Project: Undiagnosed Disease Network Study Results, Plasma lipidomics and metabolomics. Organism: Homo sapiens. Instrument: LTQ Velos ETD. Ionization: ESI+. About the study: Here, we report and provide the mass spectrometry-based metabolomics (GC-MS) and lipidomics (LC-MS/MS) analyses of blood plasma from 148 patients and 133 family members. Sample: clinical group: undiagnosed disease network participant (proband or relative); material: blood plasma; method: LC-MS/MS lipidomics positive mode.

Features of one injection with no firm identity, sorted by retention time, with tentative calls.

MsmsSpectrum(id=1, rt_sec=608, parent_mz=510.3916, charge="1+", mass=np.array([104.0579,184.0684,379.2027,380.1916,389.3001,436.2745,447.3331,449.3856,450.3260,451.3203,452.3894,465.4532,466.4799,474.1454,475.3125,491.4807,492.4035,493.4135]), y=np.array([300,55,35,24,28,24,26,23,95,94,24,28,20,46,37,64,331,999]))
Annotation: Ion formula probably C26H57NO6P+.

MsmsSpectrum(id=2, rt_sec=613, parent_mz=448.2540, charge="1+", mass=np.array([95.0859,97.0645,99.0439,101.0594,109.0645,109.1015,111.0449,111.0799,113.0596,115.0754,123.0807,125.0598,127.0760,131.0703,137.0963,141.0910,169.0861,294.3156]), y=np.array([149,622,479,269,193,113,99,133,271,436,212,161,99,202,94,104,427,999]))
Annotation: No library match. No formula scored well. By mass alone: 141.0910 C8H13O2+, 131.0703 C6H11O3+, 125.0598 C7H9O2+, 123.0807 C8H11O+, 115.0754 C6H11O2+, 113.0596 C6H9O2+, 109.1015 C8H13+, 95.0859 C7H11+.

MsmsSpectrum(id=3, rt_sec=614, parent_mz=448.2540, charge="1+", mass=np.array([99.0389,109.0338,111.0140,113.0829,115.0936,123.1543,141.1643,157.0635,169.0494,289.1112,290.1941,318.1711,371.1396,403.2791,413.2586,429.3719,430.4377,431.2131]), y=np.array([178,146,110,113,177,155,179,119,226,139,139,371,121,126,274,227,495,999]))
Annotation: Fragments: 318.1711 C18H24NO4+, 169.0494 C8H9O4+, 141.1643 C10H21+. Ion formula probably C21H38NO9+.
